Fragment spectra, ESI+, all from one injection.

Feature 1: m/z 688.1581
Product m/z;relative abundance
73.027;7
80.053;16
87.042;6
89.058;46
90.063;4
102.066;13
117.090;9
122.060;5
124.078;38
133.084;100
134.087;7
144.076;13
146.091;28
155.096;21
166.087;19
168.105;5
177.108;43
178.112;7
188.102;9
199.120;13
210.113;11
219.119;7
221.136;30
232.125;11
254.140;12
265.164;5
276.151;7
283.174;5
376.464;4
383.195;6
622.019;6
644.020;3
Small ions: 146.091 C5H12N3O2+, 89.058 C4H9O2+, 87.042 C4H7O2+, 73.027 C3H5O2+. RT = 4.7 min

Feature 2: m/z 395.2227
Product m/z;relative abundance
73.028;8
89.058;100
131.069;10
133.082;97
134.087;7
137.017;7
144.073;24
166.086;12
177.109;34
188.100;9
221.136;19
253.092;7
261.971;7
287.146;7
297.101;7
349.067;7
Reads as magnesium adduct ion (MgC18H33N3O5+). (p = 0.52). RT = 3.8 min

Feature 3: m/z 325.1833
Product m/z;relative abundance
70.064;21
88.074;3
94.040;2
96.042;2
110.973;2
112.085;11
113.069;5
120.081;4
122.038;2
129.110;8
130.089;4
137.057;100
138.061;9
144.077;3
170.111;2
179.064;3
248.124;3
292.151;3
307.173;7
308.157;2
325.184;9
Likely formula C15H24N4O4 ([M+H]+, ion C15H25N4O4+). (p = 0.75). RT = 2.7 min.
Possible structures for C15H24N4O4 [M+H]+ (probability): 0.16 COc1cc(CCC(=O)NCCC(O)CNC(=N)N)ccc1O (in silico); 0.84 not listed
Annotated peaks: m/z 325.184 C15H25N4O4+ (precursor); m/z 307.173 C15H23N4O3+ loss of H2O; m/z 137.057 C3H9N2O4+; m/z 120.081 C8H10N+; m/z 113.069 C5H9N2O+; m/z 112.085 C5H10N3+; m/z 70.064 C4H8N+

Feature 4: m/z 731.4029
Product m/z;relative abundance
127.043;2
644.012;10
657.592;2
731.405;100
Ion formula probably C31H64NaO17+. This ion alone may not settle the call. RT = 3.6 min

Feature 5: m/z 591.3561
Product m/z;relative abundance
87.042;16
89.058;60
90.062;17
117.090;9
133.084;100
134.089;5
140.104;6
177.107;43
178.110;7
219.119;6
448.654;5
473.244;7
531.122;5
Ion formula C26H55O14+; adduct and structure open. This ion alone may not settle the call. Much of the strong signal is not assigned to this ion. RT = 3.6 min

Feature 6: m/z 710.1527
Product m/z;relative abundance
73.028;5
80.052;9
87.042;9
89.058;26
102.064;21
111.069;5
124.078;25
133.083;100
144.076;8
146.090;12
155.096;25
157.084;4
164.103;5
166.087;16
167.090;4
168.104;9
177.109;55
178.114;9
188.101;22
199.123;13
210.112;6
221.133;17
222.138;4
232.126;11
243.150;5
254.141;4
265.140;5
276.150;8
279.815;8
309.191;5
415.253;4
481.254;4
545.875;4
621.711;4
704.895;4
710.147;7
Small ions: 102.064 C3H8N3O+, 89.058 C4H9O2+, 87.042 C4H7O2+, 73.028 C3H5O2+. RT = 4.7 min

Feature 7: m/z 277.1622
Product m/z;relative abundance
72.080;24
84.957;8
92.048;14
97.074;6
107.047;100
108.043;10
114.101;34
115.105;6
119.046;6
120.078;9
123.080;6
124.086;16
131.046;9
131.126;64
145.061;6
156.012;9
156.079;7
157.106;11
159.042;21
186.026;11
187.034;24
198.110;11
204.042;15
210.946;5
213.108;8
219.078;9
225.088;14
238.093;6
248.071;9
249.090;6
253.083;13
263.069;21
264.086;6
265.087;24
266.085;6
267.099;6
Small ions: 114.101 C5H12N3+, 72.080 C4H10N+. RT = 3.3 min

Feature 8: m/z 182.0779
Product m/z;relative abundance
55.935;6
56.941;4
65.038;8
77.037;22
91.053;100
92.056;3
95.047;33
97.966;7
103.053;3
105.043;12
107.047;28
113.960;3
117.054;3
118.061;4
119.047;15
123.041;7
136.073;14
Neutral losses: CH2O2 to 136.073, C2H5NO2 to 107.047. Formula candidates: C7H13NNaO3+ (82% of fragment height). RT = 0.6 min

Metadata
Species: Homo sapiens
Instrument: maXis
Material: feces
Clinical group: Crohn's disease
Title: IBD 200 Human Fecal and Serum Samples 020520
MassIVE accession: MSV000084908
